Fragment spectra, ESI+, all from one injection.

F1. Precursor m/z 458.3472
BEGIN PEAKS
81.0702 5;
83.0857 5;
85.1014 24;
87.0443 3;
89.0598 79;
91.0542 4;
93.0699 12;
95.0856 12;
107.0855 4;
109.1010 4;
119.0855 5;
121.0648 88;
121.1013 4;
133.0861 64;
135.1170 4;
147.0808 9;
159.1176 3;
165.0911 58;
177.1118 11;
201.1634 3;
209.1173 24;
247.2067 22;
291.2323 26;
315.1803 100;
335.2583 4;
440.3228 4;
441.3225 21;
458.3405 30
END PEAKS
[M+NH4]+ of C25H44O6; a weak lead is CCCCCCCCCc1ccc(OCCOCCOCCOCCOCCO)cc1 or something close to it. Likely class: Benzene and substituted derivatives. RT = 5.4 min.
Structure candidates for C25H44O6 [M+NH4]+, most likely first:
  0.28 CCCCCCC(C)(C)c1ccc(OCCOCCOCCOCCOCCO)cc1
  0.14 CCCCCCCCCc1ccc(OCCOCCOCCOCCOCCO)cc1
  0.58 not listed
Peak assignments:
  81.0702 C6H9+
  83.0857 C6H11+
  85.1014 C6H13+
  93.0699 C7H9+
  95.0856 C7H11+
  119.0855 C9H11+
  121.0648 C8H9O+
  121.1013 C9H13+
  147.0808 C10H11O+
  165.0911 C10H13O2+
  209.1173 C12H17O3+
  247.2067 C17H27O+
  315.1803 C16H27O6+ (C9H21N lost)
  441.3225 C25H45O6+ (NH3 lost)

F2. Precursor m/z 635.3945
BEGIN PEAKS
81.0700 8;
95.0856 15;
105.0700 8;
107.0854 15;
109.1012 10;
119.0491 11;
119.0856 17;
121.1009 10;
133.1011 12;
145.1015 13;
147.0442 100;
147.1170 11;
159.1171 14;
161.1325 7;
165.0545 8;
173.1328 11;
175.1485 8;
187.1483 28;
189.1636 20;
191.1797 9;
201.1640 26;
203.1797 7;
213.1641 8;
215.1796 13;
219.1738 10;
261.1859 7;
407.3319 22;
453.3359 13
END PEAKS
[M+H]+ of C39H54O7; a weak lead is 3-O-Coumaroylarjunolic acid, CC1(C)CCC2(C(=O)O)CCC3(C)C(=CCC4C5(C)CC(O)C(OC(=O)C=Cc6ccc(O)cc6)C(C)(CO)C5CCC43C)C2C1 or something close to it. Likely class: Prenol lipids. RT = 5.2 min.
Structure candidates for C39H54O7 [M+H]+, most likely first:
  0.17 3-O-trans-p-coumaroyltormentic acid, CC1CCC2(C(=O)O)CCC3(C)C(=CCC4C5(C)CC(O)C(OC(=O)C=Cc6ccc(O)cc6)C(C)(C)C5CCC43C)C2C1(C)O
  0.04 3-O-Coumaroylarjunolic acid, CC1(C)CCC2(C(=O)O)CCC3(C)C(=CCC4C5(C)CC(O)C(OC(=O)C=Cc6ccc(O)cc6)C(C)(CO)C5CCC43C)C2C1
  0.04 CC1(C)CCC2(C(=O)O)CCC3(C)C(=CCC4C5(C)CC(O)C(O)C(C)(COC(=O)C=Cc6ccc(O)cc6)C5CCC43C)C2C1
  0.03 3-O-Coumaroylasiatic acid, CC1CCC2(C(=O)O)CCC3(C)C(=CCC4C5(C)CC(O)C(OC(=O)C=Cc6ccc(O)cc6)C(C)(CO)C5CCC43C)C2C1C
  0.72 not listed
Peak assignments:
  81.0700 C6H9+
  95.0856 C7H11+
  105.0700 C8H9+
  107.0854 C8H11+
  109.1012 C8H13+
  119.0491 C8H7O+
  119.0856 C9H11+
  121.1009 C9H13+
  133.1011 C10H13+
  145.1015 C11H13+
  147.0442 C9H7O2+
  147.1170 C11H15+
  159.1171 C12H15+
  161.1325 C12H17+
  165.0545 C9H9O3+
  173.1328 C13H17+
  175.1485 C13H19+
  187.1483 C14H19+
  189.1636 C14H21+
  191.1797 C14H23+
  201.1640 C15H21+
  203.1797 C15H23+
  213.1641 C16H21+
  215.1796 C16H23+
  219.1738 C15H23O+
  261.1859 C17H25O2+
  407.3319 C29H43O+
  453.3359 C30H45O3+ (C9H10O4 lost)

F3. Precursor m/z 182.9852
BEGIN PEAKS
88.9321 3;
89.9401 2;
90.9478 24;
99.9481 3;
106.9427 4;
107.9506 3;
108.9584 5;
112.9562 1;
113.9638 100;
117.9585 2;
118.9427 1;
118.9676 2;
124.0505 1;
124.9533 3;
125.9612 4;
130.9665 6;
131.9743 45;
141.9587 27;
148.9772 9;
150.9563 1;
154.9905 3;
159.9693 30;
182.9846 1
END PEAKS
Reads as iron adduct ion (FeC5H7N2O2+). RT = 5.1 min

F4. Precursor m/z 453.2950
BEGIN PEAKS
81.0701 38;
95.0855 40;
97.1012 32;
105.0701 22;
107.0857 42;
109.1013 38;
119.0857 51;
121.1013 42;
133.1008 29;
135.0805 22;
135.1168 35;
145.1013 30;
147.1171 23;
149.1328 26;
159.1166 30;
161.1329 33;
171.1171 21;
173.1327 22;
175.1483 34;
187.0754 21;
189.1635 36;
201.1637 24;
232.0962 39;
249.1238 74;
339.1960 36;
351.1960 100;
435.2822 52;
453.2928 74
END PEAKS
By mass alone: 173.1327 C13H17+, 171.1171 C13H15+, 161.1329 C12H17+, 159.1166 C12H15+, 149.1328 C11H17+, 147.1171 C11H15+, 145.1013 C11H13+, 135.1168 C10H15+, 135.0805 C9H11O+, 133.1008 C10H13+, 121.1013 C9H13+, 119.0857 C9H11+, 109.1013 C8H13+, 107.0857 C8H11+, 105.0701 C8H9+, 97.1012 C7H13+, 95.0855 C7H11+, 81.0701 C6H9+. No confident formula. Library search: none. RT = 5.2 min

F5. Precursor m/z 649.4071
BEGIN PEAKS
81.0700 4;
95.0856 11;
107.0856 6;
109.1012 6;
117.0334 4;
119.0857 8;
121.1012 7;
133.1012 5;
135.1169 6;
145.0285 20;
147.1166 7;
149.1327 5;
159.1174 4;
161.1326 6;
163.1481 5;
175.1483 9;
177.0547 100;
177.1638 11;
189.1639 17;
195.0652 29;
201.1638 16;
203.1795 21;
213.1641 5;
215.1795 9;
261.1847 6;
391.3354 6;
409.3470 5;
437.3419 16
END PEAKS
[M+H]+ of C40H56O7; a weak lead is Eucalyptolic acid, COc1cc(C=CC(=O)OC2C(O)CC3(C)C(CCC4(C)C3CC=C3C5CC(C)(C)CCC5(C(=O)O)CCC34C)C2(C)C)ccc1O or something close to it. Likely class: Prenol lipids. RT = 5.5 min.
Peak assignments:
  81.0700 C6H9+
  95.0856 C7H11+
  107.0856 C8H11+
  109.1012 C8H13+
  119.0857 C9H11+
  121.1012 C9H13+
  133.1012 C10H13+
  135.1169 C10H15+
  145.0285 C9H5O2+
  147.1166 C11H15+
  149.1327 C11H17+
  159.1174 C12H15+
  161.1326 C12H17+
  163.1481 C12H19+
  175.1483 C13H19+
  177.0547 C10H9O3+
  177.1638 C13H21+
  189.1639 C14H21+
  195.0652 C10H11O4+
  201.1638 C15H21+
  203.1795 C15H23+
  213.1641 C16H21+
  215.1795 C16H23+
  261.1847 C17H25O2+
  391.3354 C29H43+
  409.3470 C29H45O+
  437.3419 C30H45O2+

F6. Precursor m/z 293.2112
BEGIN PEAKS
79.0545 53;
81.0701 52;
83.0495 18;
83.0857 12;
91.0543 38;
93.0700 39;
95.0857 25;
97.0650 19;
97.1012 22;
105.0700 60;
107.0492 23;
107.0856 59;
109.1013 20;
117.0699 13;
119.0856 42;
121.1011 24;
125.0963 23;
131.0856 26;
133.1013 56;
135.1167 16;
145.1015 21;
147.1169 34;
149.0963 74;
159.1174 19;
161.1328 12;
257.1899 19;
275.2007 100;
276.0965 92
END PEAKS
Likely the lipid FA 18:4;O (C18H28O3, [M+H]+). RT = 5.1 min.
Peak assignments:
  79.0545 C6H7+
  81.0701 C6H9+
  83.0495 C5H7O+
  83.0857 C6H11+
  91.0543 C7H7+
  93.0700 C7H9+
  95.0857 C7H11+ (C11H18O3 lost)
  97.0650 C6H9O+ (C12H20O2 lost)
  97.1012 C7H13+ (C11H16O3 lost)
  105.0700 C8H9+ (C10H20O3 lost)
  107.0492 C7H7O+ (C11H22O2 lost)
  107.0856 C8H11+ (C10H18O3 lost)
  109.1013 C8H13+ (C10H16O3 lost)
  117.0699 C9H9+ (C9H20O3 lost)
  119.0856 C9H11+ (C9H18O3 lost)
  121.1011 C9H13+ (C9H16O3 lost)
  125.0963 C8H13O+ (C10H16O2 lost)
  131.0856 C10H11+ (C8H18O3 lost)
  133.1013 C10H13+ (C8H16O3 lost)
  135.1167 C10H15+ (C8H14O3 lost)
  145.1015 C11H13+ (C7H16O3 lost)
  147.1169 C11H15+ (C7H14O3 lost)
  149.0963 C10H13O+ (C8H16O2 lost)
  159.1174 C12H15+ (C6H14O3 lost)
  161.1328 C12H17+ (C6H12O3 lost)
  257.1899 C18H25O+ (2 H2O lost)
  275.2007 C18H27O2+ (H2O lost)

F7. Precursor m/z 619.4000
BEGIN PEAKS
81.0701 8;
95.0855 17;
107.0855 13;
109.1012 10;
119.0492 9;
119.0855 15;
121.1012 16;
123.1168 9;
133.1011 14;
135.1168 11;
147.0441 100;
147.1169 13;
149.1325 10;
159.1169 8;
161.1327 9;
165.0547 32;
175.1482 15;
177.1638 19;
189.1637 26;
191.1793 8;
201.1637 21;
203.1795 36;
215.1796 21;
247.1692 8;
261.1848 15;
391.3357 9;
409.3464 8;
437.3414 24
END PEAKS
[M+H]+ of C39H54O6; a weak lead is 3-O-cis-Coumaroylmaslinic acid, CC1(C)CCC2(C(=O)O)CCC3(C)C(=CCC4C5(C)CC(O)C(OC(=O)C=Cc6ccc(O)cc6)C(C)(C)C5CCC43C)C2C1 or something close to it. RT = 5.5 min.
Structure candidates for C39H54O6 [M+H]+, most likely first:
  0.17 3-O-cis-Coumaroylmaslinic acid, CC1(C)CCC2(C(=O)O)CCC3(C)C(=CCC4C5(C)CC(O)C(OC(=O)C=Cc6ccc(O)cc6)C(C)(C)C5CCC43C)C2C1
  0.09 CC1CCC2(C(=O)O)CCC3(C)C(=CCC4C5(C)CC(O)C(OC(=O)C=Cc6ccc(O)cc6)C(C)(C)C5CCC43C)C2C1C
  0.74 not listed
Peak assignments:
  81.0701 C6H9+
  95.0855 C7H11+
  107.0855 C8H11+
  109.1012 C8H13+
  119.0492 C8H7O+
  119.0855 C9H11+
  121.1012 C9H13+
  123.1168 C9H15+
  133.1011 C10H13+
  135.1168 C10H15+
  147.0441 C9H7O2+
  147.1169 C11H15+
  149.1325 C11H17+
  159.1169 C12H15+
  161.1327 C12H17+
  165.0547 C9H9O3+
  175.1482 C13H19+
  177.1638 C13H21+
  189.1637 C14H21+
  191.1793 C14H23+
  201.1637 C15H21+
  203.1795 C15H23+
  215.1796 C16H23+
  247.1692 C16H23O2+
  261.1848 C17H25O2+
  391.3357 C29H43+
  409.3464 C29H45O+
  437.3414 C30H45O2+ (C9H10O4 lost)

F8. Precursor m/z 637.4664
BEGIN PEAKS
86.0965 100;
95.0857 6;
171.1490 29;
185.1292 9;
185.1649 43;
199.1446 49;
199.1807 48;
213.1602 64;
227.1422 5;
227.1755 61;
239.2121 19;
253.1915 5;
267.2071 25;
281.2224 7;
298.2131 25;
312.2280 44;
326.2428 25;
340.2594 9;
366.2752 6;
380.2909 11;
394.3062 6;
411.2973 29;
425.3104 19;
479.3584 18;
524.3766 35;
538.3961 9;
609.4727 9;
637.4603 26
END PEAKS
By mass alone: 95.0857 C7H11+, 86.0965 C5H12N+. Commonly read as 86.0965 (leucine or isoleucine immonium), though other structures fit. No confident formula. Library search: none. RT = 5.1 min

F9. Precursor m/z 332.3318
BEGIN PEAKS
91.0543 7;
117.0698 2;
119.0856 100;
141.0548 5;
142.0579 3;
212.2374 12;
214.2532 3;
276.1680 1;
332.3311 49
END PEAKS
Likely dodecyl-[(4-ethylphenyl)methyl]-dimethylazanium, CCCCCCCCCCCC[N+](C)(C)Cc1ccc(CC)cc1 or a close isomer (C23H42N, [M]+). RT = 5.4 min.
Structure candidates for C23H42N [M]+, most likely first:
  0.72 dodecyl-[(4-ethylphenyl)methyl]-dimethylazanium, CCCCCCCCCCCC[N+](C)(C)Cc1ccc(CC)cc1
  0.28 not listed
Peak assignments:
  91.0543 C7H7+
  119.0856 C9H11+
  212.2374 C14H30N+ (C9H12 lost)
  332.3311 precursor

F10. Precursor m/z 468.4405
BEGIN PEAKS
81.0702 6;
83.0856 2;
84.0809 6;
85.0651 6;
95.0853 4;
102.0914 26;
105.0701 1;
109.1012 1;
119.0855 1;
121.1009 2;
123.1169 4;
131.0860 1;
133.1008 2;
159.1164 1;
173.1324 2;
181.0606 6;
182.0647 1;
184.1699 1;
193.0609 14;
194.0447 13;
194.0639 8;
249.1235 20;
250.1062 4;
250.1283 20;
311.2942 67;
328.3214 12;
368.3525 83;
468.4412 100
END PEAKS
[M+H]+ of C29H57NO3; a weak lead is CCCCCCCCCCCCCCCCCC(=O)OCCN1C(C)(C)CC(O)CC1(C)C or something close to it. RT = 5.3 min.
Structure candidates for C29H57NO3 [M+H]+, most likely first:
  0.65 CCCCCCCCCCCCCCCCCC(=O)OCCN1C(C)(C)CC(O)CC1(C)C
  0.35 not listed
Peak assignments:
  81.0702 C6H9+
  84.0809 C5H10N+
  85.0651 C5H9O+
  95.0853 C7H11+
  102.0914 C5H12NO+
  123.1169 C9H15+
  311.2942 C20H39O2+ (C9H19NO lost)
  328.3214 C20H42NO2+ (C9H16O lost)
  368.3525 C23H46NO2+ (C6H12O lost)
  468.4412 precursor

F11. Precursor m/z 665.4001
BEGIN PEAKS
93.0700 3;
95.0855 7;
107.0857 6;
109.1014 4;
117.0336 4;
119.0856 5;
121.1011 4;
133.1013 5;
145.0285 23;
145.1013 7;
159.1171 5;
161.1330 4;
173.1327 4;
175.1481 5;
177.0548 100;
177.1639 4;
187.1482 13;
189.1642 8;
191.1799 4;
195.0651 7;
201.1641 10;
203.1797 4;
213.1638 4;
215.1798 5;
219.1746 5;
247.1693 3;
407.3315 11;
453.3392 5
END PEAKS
By mass alone: 159.1171 C12H15+, 145.1013 C11H13+, 119.0856 C9H11+, 107.0857 C8H11+, 95.0855 C7H11+. Formula candidates: C35H57N2O10+, score 0.09. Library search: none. RT = 5.2 min

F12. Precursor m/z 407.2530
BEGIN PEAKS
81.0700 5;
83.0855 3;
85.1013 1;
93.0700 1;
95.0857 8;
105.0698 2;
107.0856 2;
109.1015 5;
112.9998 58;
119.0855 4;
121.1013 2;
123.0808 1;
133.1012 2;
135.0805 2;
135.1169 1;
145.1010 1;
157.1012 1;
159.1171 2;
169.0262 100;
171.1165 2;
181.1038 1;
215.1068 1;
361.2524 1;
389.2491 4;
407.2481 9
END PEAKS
By mass alone: 109.1015 C8H13+, 95.0857 C7H11+, 81.0700 C6H9+. No confident formula. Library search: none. RT = 5.4 min

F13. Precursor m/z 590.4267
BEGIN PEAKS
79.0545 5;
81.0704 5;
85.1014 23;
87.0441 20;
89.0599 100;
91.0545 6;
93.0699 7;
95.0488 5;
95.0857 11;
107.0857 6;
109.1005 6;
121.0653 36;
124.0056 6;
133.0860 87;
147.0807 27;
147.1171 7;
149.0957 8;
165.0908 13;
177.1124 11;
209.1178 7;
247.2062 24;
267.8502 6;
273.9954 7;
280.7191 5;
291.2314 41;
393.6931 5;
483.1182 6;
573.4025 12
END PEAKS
[M+NH4]+ of C31H56O9; a weak lead is CCCCCCCCCc1ccc(OCCOCCOCCOCCOCCOCCOCCOCCO)cc1 or something close to it. Likely class: Phenol ethers. RT = 5.4 min.
Structure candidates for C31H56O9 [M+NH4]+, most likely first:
  0.30 CCCCCCCCCc1ccc(OCCOCCOCCOCCOCCOCCOCCOCCO)cc1
  0.20 CCCCCCC(C)(C)c1ccc(OCCOCCOCCOCCOCCOCCOCCOCCO)cc1
  0.50 not listed
Peak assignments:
  79.0545 C6H7+
  81.0704 C6H9+
  85.1014 C6H13+
  87.0441 C4H7O2+
  91.0545 C7H7+
  93.0699 C7H9+
  95.0488 C6H7O+
  95.0857 C7H11+
  107.0857 C8H11+
  109.1005 C8H13+
  121.0653 C8H9O+
  147.0807 C10H11O+
  147.1171 C11H15+
  149.0957 C10H13O+
  165.0908 C10H13O2+
  209.1178 C12H17O3+
  247.2062 C17H27O+
  291.2314 C19H31O2+
  573.4025 C31H57O9+ (NH3 lost)

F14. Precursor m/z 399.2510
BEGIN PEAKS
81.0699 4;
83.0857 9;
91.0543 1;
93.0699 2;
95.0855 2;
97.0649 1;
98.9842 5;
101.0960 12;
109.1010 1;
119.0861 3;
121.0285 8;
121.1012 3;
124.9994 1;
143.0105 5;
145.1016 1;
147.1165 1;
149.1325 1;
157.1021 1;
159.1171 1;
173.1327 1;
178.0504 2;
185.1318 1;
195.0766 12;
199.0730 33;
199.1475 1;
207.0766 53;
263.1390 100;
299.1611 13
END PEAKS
Ion formula probably C18H40O7P+. RT = 5.3 min

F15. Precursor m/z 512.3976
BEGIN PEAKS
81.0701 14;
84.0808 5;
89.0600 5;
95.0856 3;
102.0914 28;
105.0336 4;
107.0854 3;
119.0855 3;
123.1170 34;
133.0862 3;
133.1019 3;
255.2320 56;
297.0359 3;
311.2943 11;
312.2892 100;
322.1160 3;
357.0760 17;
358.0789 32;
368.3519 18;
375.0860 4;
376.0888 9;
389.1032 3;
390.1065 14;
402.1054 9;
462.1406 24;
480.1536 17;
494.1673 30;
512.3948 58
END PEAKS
Ion formula probably C29H54NO6+. This scan alone may not settle the call. RT = 5.3 min.
Structure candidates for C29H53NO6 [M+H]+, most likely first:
  0.11 CCCCCCCCCCCCCC(=O)OCCN1C(C)(C)CC(OC(=O)CCC(=O)O)CC1(C)C (in silico)
  0.89 not listed
Peak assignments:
  81.0701 C6H9+
  84.0808 C5H10N+
  102.0914 C5H12NO+
  123.1170 C9H15+
  255.2320 C16H31O2+
  311.2943 C20H39O2+
  312.2892 C19H38NO2+
  368.3519 C23H46NO2+ (C6H8O4 lost)
  512.3948 precursor

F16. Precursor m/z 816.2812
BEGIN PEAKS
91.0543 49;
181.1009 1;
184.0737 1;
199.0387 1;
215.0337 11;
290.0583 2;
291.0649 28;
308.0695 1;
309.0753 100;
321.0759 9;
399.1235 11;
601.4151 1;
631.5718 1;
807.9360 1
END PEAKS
Ion formula probably C50H42NO10+. RT = 5.3 min.
Structure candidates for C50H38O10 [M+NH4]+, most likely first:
  0.45 O=C(Cc1ccccc1)Oc1c(OC(=O)Cc2ccccc2)c(-c2ccc(O)cc2)c(OC(=O)Cc2ccccc2)c(OC(=O)Cc2ccccc2)c1-c1ccc(O)cc1
  0.55 not listed
Peak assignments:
  91.0543 C7H7+
  215.0337 C12H7O4+
  291.0649 C18H11O4+
  309.0753 C18H13O5+
  321.0759 C19H13O5+
  399.1235 C25H19O5+

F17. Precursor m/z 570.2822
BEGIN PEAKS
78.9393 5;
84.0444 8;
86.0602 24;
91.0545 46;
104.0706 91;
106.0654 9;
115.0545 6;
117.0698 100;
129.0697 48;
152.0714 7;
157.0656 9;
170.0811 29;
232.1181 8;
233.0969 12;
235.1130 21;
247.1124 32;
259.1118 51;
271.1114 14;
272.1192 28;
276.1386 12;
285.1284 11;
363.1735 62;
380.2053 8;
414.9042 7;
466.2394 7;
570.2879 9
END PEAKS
By mass alone: 152.0714 C8H10NO2+, 129.0697 C10H9+, 117.0698 C9H9+, 115.0545 C9H7+, 106.0654 C7H8N+, 104.0706 C4H10NO2+, 91.0545 C7H7+, 86.0602 C4H8NO+, 84.0444 C4H6NO+. Commonly read as 91.0545 (benzyl or tropylium), though other structures fit. Formula candidates: C28H45NO9P+, score 0.31; C30H40N3O8+, score 0.12. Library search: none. RT = 5.2 min

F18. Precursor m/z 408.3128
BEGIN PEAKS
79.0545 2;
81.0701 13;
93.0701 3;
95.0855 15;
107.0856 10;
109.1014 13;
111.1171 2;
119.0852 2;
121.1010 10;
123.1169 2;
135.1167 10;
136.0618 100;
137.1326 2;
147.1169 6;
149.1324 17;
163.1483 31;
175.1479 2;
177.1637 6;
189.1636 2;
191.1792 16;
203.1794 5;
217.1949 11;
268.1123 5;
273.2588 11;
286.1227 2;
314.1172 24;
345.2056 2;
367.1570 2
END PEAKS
C25H38N5+; most likely C25H37N5 as [M+H]+. No structure assigned. RT = 5.1 min.
Structure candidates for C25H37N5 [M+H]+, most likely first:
  0.07 C=C1CCC2C(C)(C)CCCC2(C)C1CCC(C)=CCn1cnc2ncnc(N)c21 (in silico)
  0.05 CC(C)=CCCC(C)=CCCC(C)=CCCC(C)=CCn1cnc2ncnc(N)c21
  0.04 CC(=CCn1cnc2ncnc(N)c21)CCC1(C)C(C)CCC2(C)C(C)=CCCC21 (in silico)
  0.03 CC(=CCn1cnc2ncnc(N)c21)CCC1(C)C2=CCCC(C)(C)C2CCC1C (in silico)
  0.81 not listed
Peak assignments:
  81.0701 C6H9+
  95.0855 C7H11+
  107.0856 C8H11+
  109.1014 C8H13+
  121.1010 C9H13+
  135.1167 C10H15+
  136.0618 C5H6N5+
  147.1169 C11H15+
  149.1324 C11H17+
  163.1483 C12H19+
  177.1637 C13H21+
  191.1792 C14H23+
  203.1794 C15H23+
  217.1949 C16H25+ (C9H13N5 lost)
  273.2588 C20H33+ (C5H5N5 lost)

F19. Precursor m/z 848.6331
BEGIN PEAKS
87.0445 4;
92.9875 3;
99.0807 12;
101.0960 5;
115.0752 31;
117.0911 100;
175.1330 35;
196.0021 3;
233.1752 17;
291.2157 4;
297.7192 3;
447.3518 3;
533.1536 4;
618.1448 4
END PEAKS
Likely CC(O)COC(C)COC(C)COC(C)COC(C)COC(C)COC(C)COC(C)COC(C)COC(C)COC(C)COC(C)COC(C)COC(C)CO (C42H86O15, [M+NH4]+). RT = 5.2 min.
Structure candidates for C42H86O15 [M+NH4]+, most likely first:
  0.78 CC(O)COC(C)COC(C)COC(C)COC(C)COC(C)COC(C)COC(C)COC(C)COC(C)COC(C)COC(C)COC(C)COC(C)CO
  0.22 not listed
Peak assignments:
  99.0807 C6H11O+
  101.0960 C6H13O+
  115.0752 C6H11O2+
  117.0911 C6H13O2+
  175.1330 C9H19O3+
  233.1752 C12H25O4+

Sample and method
Organism: Cucumis melo
Acquired on: Q Exactive
Sample: material: root; treatment: Bacillus FZB42
Study: bacterized plants
